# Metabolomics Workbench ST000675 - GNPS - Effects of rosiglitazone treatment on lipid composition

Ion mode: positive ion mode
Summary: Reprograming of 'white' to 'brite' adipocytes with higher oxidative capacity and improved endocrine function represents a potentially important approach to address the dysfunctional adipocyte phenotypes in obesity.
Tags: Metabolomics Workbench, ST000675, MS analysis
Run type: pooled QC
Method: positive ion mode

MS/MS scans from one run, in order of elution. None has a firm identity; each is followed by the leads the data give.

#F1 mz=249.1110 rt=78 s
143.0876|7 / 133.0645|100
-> Ion formula probably C14H17O4+. A better scan would help confirm this.

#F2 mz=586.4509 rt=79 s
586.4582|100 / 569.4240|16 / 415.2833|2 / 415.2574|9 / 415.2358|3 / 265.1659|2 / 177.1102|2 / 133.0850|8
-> Mass differences fit NH3 to 569.4240. Fragments: 569.4240 C29H61O10+, 415.2574 C18H39O10+, 265.1659 C12H25O6+, 133.0850 C6H13O3+. Ion formula probably C29H64NO10+.
Candidates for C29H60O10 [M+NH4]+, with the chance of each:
0.50 CCCCCCCCCCCOCCOCCOCCOCCOCCOCCOCCOCCOCCO
0.50 none of these

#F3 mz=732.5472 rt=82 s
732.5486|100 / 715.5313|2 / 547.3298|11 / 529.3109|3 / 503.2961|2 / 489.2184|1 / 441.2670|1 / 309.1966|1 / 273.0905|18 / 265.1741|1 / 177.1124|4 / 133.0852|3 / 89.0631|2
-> Ion formula probably C36H78NO13+. The call may need more than this one scan.

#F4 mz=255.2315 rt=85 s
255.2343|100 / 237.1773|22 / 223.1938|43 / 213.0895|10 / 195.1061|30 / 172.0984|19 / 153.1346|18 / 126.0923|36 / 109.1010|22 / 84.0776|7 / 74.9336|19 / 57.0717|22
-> Ion formula C16H31O2+; adduct and structure open. A better scan would help confirm this.

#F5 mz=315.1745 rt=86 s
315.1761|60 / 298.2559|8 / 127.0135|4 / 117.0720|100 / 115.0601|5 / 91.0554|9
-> Ion formula probably C23H23O+. A better scan would help confirm this. Some main peaks are unassigned, so the spectrum may be mixed.

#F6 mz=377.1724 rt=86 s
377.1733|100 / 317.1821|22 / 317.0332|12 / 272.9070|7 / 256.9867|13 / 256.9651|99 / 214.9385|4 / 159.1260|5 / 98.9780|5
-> Ion formula C22H26NaO4+; adduct and structure open. This ion alone may not settle the call. Some main peaks are unassigned, so the spectrum may be mixed.

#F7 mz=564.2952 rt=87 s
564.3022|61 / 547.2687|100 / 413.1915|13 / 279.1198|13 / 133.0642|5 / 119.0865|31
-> Mass differences fit NH3 to 547.2687. By mass alone: 119.0865 C9H11+.

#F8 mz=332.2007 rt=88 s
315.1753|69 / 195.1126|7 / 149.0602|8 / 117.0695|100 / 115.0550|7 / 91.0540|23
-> Mass differences fit NH3 to 315.1753. Fragments: 315.1753 C23H23O+, 117.0695 C9H9+, 115.0550 C9H7+, 91.0540 C7H7+. Ion formula probably C23H26NO+.

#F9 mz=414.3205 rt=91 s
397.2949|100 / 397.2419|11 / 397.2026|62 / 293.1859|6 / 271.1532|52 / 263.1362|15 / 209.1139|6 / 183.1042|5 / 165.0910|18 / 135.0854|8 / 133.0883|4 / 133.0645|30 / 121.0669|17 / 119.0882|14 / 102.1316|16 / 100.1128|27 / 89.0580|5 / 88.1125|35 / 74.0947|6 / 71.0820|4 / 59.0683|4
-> Mass differences fit NH3 to 397.2949. Ion formula C23H44NO5+; adduct and structure open. A better scan would help confirm this.

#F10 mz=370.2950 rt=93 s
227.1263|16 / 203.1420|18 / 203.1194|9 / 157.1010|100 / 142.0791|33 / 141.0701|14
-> Assigned ions: 203.1420 C14H19O+, 157.1010 C12H13+, 141.0701 C11H9+. Ion formula probably C21H40NO4+.
Candidates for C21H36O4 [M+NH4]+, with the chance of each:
0.21 2-[2-[2-(4-nonylphenoxy)ethoxy]ethoxy]ethanol, CCCCCCCCCc1ccc(OCCOCCOCCO)cc1
0.04 CCCCCCC(C)(C)c1ccc(OCCOCCOCCO)cc1
0.75 none of these

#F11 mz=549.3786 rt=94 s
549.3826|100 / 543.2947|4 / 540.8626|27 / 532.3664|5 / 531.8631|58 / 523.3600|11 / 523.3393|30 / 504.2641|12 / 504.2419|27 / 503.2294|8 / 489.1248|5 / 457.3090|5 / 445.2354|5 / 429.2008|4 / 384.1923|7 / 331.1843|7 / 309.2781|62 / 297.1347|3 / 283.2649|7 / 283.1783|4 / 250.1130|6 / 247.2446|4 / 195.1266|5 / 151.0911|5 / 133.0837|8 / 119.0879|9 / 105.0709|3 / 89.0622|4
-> Fragments: 309.2781 C20H37O2+, 297.1347 C15H21O6+, 283.2649 C18H35O2+. Ion formula probably C32H53O7+.

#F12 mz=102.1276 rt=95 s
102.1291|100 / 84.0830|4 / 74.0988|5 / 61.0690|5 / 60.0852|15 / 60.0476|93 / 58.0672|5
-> Ion formula probably C6H16N+.

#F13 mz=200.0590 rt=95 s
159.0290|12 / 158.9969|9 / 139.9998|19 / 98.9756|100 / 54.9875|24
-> Reads as calcium adduct ion (CaC7H14NO3+).

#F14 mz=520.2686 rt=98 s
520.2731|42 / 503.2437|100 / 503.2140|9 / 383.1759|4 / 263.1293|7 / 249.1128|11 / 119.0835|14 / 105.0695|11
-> Mass differences fit NH3 to 503.2437. Fragments: 503.2437 C31H35O6+, 249.1128 C14H17O4+, 105.0695 C8H9+. Ion formula probably C31H38NO6+.

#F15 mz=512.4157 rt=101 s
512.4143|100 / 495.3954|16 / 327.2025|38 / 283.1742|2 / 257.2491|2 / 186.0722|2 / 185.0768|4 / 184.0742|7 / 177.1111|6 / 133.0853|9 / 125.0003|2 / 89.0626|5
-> Ion formula probably C26H58NO8+. A better scan would help confirm this.
Candidates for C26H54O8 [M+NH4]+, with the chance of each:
0.11 Dodecylheptaglycol, CCCCCCCCCCCCOCCOCCOCCOCCOCCOCCOCCO
0.03 CCCCCCCCCCC(C)OCCOCCOCCOCCOCCOCCOCCO (in silico)
0.86 none of these

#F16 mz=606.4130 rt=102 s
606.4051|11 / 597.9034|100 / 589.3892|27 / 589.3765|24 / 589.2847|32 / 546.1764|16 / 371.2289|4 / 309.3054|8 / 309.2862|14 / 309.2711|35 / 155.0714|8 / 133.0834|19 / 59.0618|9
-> Mass differences fit NH3 to 589.3892. By mass alone: 155.0714 C8H11O3+.

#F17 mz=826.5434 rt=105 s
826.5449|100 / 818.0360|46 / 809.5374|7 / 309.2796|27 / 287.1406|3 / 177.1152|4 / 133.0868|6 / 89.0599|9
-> By mass alone: 133.0868 C6H13O3+, 89.0599 C4H9O2+.

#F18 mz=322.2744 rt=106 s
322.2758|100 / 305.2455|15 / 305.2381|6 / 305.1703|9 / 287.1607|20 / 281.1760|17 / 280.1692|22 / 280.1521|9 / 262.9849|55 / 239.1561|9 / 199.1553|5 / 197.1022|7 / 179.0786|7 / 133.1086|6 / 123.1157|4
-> Ion formula probably C20H36NO2+. A better scan would help confirm this.

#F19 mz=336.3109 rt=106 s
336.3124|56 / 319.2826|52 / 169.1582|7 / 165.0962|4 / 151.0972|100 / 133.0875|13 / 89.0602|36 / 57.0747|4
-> [M+NH4]+ of C18H38O4; probably Triethylene Glycol Monododecyl Ether, CCCCCCCCCCCCOCCOCCOCCO or a near isomer.
Candidates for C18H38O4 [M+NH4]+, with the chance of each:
0.80 Triethylene Glycol Monododecyl Ether, CCCCCCCCCCCCOCCOCCOCCO
0.03 2-[2-[2-(10-methylundecoxy)ethoxy]ethoxy]ethanol, CC(C)CCCCCCCCCOCCOCCOCCO
0.17 none of these
